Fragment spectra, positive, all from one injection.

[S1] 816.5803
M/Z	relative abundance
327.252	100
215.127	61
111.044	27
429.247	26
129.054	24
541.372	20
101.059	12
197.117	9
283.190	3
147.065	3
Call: Small ions: 129.054 C6H9O3+, 111.044 C6H7O2+. Retention 711 s.

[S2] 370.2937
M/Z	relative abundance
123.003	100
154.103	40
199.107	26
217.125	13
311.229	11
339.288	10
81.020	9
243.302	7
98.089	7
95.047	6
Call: Tentative composition C21H40NO4+. Much of the strong signal is not assigned to this ion. Retention 703 s.

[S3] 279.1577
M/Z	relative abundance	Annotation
149.023	100	C8H5O3+ (loss of C8H18O)
223.052	10
95.085	5	C7H11+ (loss of C9H12O4)
Call: [M+H]+ of C16H22O4; a weak lead is Dibutyl phthalate, CCCCOC(=O)c1ccccc1C(=O)OCCCC or something close to it. Retention 718 s.
Ranked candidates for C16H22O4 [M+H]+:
- Dibutyl phthalate, CCCCOC(=O)c1ccccc1C(=O)OCCCC 51%
- Diisobutyl phthalate, CC(C)COC(=O)c1ccccc1C(=O)OCC(C)C 7%
- MEHP, CCCCC(CC)COC(=O)c1ccccc1C(=O)O 5%
- other 37%

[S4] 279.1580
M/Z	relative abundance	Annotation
149.023	100	C8H5O3+ (loss of C8H18O)
95.085	7	C7H11+ (loss of C9H12O4)
123.116	5	C9H15+ (loss of C7H8O4)
109.101	5	C8H13+ (loss of C8H10O4)
137.133	4	C10H17+ (loss of C6H6O4)
223.051	3
Call: [M+H]+ of C16H22O4; a weak lead is Dibutyl phthalate, CCCCOC(=O)c1ccccc1C(=O)OCCCC or something close to it. Class: Benzene and substituted derivatives. Retention 709 s.
Ranked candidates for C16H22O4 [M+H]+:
- Dibutyl phthalate, CCCCOC(=O)c1ccccc1C(=O)OCCCC 52%
- Diisobutyl phthalate, CC(C)COC(=O)c1ccccc1C(=O)OCC(C)C 7%
- MEHP, CCCCC(CC)COC(=O)c1ccccc1C(=O)O 5%
- other 36%

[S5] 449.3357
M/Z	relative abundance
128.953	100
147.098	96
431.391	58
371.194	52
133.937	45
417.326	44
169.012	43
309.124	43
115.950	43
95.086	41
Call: Tentative composition C26H45N2O4+. This scan alone may not settle the call. Much of the strong signal is not assigned to this ion. Retention 703 s.

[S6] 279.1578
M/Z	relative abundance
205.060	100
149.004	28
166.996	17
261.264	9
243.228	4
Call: Composition C16H23O4+; not identified further. This scan alone may not settle the call. Much of the strong signal is not assigned to this ion. Retention 687 s.

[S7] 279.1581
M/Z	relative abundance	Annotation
149.023	100	C8H5O3+ (loss of C8H18O)
95.085	8	C7H11+ (loss of C9H12O4)
109.101	7	C8H13+ (loss of C8H10O4)
220.970	5
123.117	5	C9H15+ (loss of C7H8O4)
261.220	4
Call: [M+H]+ of C16H22O4; a weak lead is Dibutyl phthalate, CCCCOC(=O)c1ccccc1C(=O)OCCCC or something close to it. Class: Benzene and substituted derivatives. Retention 675 s.
Ranked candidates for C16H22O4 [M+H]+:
- Dibutyl phthalate, CCCCOC(=O)c1ccccc1C(=O)OCCCC 50%
- Diisobutyl phthalate, CC(C)COC(=O)c1ccccc1C(=O)OCC(C)C 7%
- MEHP, CCCCC(CC)COC(=O)c1ccccc1C(=O)O 5%
- other 38%

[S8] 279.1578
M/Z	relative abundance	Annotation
149.023	100	C8H5O3+ (loss of C8H18O)
95.085	11	C7H11+ (loss of C9H12O4)
109.101	8	C8H13+ (loss of C8H10O4)
123.117	7	C9H15+ (loss of C7H8O4)
137.132	5	C10H17+ (loss of C6H6O4)
151.147	4
261.219	4
173.133	4
135.117	4
Call: [M+H]+ of C16H22O4; a weak lead is Dibutyl phthalate, CCCCOC(=O)c1ccccc1C(=O)OCCCC or something close to it. Class: Benzene and substituted derivatives. Retention 696 s.
Ranked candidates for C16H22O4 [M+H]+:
- Dibutyl phthalate, CCCCOC(=O)c1ccccc1C(=O)OCCCC 51%
- Diisobutyl phthalate, CC(C)COC(=O)c1ccccc1C(=O)OCC(C)C 7%
- MEHP, CCCCC(CC)COC(=O)c1ccccc1C(=O)O 5%
- other 37%

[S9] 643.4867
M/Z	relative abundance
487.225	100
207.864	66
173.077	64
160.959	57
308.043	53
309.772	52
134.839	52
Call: Tentative composition C35H67N2O8+. This ion alone may not settle the call. Retention 697 s.

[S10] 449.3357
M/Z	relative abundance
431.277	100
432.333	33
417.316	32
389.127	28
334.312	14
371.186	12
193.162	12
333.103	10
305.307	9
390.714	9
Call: Tentative composition C26H45N2O4+. This scan alone may not settle the call. Much of the strong signal is not assigned to this ion. Retention 704 s.

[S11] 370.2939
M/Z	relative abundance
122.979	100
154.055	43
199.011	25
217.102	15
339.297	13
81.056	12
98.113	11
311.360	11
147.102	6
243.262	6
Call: Tentative composition C21H40NO4+. This scan alone may not settle the call. Much of the strong signal is not assigned to this ion. Retention 761 s.

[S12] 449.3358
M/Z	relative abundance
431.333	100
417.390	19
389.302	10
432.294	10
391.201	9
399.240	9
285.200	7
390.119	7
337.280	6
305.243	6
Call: Tentative composition C26H45N2O4+. This scan alone may not settle the call. Much of the strong signal is not assigned to this ion. Retention 683 s.

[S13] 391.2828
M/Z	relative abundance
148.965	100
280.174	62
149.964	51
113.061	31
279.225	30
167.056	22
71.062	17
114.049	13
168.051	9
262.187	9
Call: Tentative composition C24H39O4+. This scan alone may not settle the call. Much of the strong signal is not assigned to this ion. Retention 684 s.

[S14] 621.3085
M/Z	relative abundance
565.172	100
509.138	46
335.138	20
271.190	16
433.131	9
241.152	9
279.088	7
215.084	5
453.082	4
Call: Composition C33H51O7P2+; not identified further. This scan alone may not settle the call. Much of the strong signal is not assigned to this ion. Retention 714 s.

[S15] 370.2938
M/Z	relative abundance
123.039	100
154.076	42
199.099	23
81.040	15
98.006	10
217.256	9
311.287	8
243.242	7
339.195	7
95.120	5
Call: Tentative composition C21H40NO4+. Much of the strong signal is not assigned to this ion. Retention 739 s.

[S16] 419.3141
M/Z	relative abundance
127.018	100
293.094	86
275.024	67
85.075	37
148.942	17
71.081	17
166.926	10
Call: Tentative composition C26H43O4+. This scan alone may not settle the call. Much of the strong signal is not assigned to this ion. Retention 756 s.

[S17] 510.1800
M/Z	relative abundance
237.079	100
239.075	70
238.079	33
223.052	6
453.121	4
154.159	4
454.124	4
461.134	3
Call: Candidate ion formulas, none certain: C28H27F3N3OS+ 0.51. If right, neutral C28H26F3N3OS, [M+H]+. Assuming C28H27F3N3OS+: main product ions: 453.121 C25H20F3N2OS+, 223.052 C8H10F3N2S+. Retention 716 s.

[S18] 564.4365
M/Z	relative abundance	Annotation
104.107	100	C5H14NO+
564.437	59	precursor
184.073	21	C5H15NO4P+
124.999	4
Call: Likely formula C30H62NO6P ([M+H]+, ion C30H63NO6P+). Class: Glycerophospholipids. Retention 724 s.

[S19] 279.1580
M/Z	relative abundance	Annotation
149.023	100	C8H5O3+ (loss of C8H18O)
95.085	4
220.971	3
Call: [M+H]+ of C16H22O4; a weak lead is Dibutyl phthalate, CCCCOC(=O)c1ccccc1C(=O)OCCCC or something close to it. Class: Benzene and substituted derivatives. Retention 739 s.
Ranked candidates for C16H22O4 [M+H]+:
- Dibutyl phthalate, CCCCOC(=O)c1ccccc1C(=O)OCCCC 52%
- Diisobutyl phthalate, CC(C)COC(=O)c1ccccc1C(=O)OCC(C)C 7%
- MEHP, CCCCC(CC)COC(=O)c1ccccc1C(=O)O 5%
- other 36%

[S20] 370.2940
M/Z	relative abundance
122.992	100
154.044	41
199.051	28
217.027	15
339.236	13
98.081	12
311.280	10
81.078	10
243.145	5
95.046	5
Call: Tentative composition C21H40NO4+. This scan alone may not settle the call. Much of the strong signal is not assigned to this ion. Retention 750 s.

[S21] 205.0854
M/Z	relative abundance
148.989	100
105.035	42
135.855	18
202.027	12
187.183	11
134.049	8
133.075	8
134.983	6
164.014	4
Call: Tentative composition C12H13O3+. This scan alone may not settle the call. Much of the strong signal is not assigned to this ion. Retention 752 s.

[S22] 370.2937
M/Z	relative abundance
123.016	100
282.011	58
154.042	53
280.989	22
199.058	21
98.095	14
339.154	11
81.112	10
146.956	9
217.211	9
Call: Composition C21H40NO4+; not identified further. This scan alone may not settle the call. Much of the strong signal is not assigned to this ion. Retention 772 s.

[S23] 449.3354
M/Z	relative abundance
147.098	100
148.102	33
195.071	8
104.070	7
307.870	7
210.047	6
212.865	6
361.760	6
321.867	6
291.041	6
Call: Tentative composition C26H45N2O4+. This scan alone may not settle the call. Much of the strong signal is not assigned to this ion. Retention 694 s.

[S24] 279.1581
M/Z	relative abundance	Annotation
149.023	100	C8H5O3+ (loss of C8H18O)
220.970	4
Call: [M+H]+ of C16H22O4; a weak lead is Dibutyl phthalate, CCCCOC(=O)c1ccccc1C(=O)OCCCC or something close to it. Class: Benzene and substituted derivatives. Retention 761 s.
Ranked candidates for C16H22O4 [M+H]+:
- Dibutyl phthalate, CCCCOC(=O)c1ccccc1C(=O)OCCCC 52%
- Diisobutyl phthalate, CC(C)COC(=O)c1ccccc1C(=O)OCC(C)C 7%
- MEHP, CCCCC(CC)COC(=O)c1ccccc1C(=O)O 5%
- other 36%

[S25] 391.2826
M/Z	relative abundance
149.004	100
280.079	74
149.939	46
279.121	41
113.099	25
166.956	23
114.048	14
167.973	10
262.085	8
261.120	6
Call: Tentative composition C24H39O4+. This scan alone may not settle the call. Much of the strong signal is not assigned to this ion. Retention 705 s.

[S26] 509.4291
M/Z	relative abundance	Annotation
356.277	100	C20H38NO4+ (loss of C10H19N)
478.343	29
154.134	28
491.184	6
123.100	4
Call: [M+H]+ of C30H56N2O4; a weak lead is Bis(1,2,2,6,6-pentamethyl-4-piperidyl) sebacate, CN1C(C)(C)CC(OC(=O)CCCCCCCCC(=O)OC2CC(C)(C)N(C)C(C)(C)C2)CC1(C)C or something close to it. Retention 700 s.
Ranked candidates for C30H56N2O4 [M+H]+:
- Bis(1,2,2,6,6-pentamethyl-4-piperidyl) sebacate, CN1C(C)(C)CC(OC(=O)CCCCCCCCC(=O)OC2CC(C)(C)N(C)C(C)(C)C2)CC1(C)C 46%
- other 54%

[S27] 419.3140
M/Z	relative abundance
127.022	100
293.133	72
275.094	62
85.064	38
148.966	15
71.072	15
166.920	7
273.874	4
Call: Composition C26H43O4+; not identified further. This scan alone may not settle the call. Much of the strong signal is not assigned to this ion. Retention 766 s.

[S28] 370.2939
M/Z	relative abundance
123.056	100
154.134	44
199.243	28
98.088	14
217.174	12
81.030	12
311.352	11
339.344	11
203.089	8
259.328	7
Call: Tentative composition C21H40NO4+. This scan alone may not settle the call. Retention 714 s.

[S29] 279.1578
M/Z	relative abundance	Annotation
149.023	100	C8H5O3+ (loss of C8H18O)
95.085	9	C7H11+ (loss of C9H12O4)
123.117	9	C9H15+ (loss of C7H8O4)
109.101	8	C8H13+ (loss of C8H10O4)
137.132	6	C10H17+ (loss of C6H6O4)
220.970	5
151.148	4
261.223	3
Call: [M+H]+ of C16H22O4; a weak lead is Dibutyl phthalate, CCCCOC(=O)c1ccccc1C(=O)OCCCC or something close to it. Class: Benzene and substituted derivatives. Retention 686 s.
Ranked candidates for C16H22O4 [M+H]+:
- Dibutyl phthalate, CCCCOC(=O)c1ccccc1C(=O)OCCCC 50%
- Diisobutyl phthalate, CC(C)COC(=O)c1ccccc1C(=O)OCC(C)C 7%
- MEHP, CCCCC(CC)COC(=O)c1ccccc1C(=O)O 5%
- other 38%

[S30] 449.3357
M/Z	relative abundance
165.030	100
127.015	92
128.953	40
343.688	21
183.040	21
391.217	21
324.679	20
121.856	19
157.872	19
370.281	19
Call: Tentative composition C26H45N2O4+. This scan alone may not settle the call. Retention 670 s.

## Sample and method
Sample origin: Homo sapiens
MS platform: LTQ Velos ETD
Sample: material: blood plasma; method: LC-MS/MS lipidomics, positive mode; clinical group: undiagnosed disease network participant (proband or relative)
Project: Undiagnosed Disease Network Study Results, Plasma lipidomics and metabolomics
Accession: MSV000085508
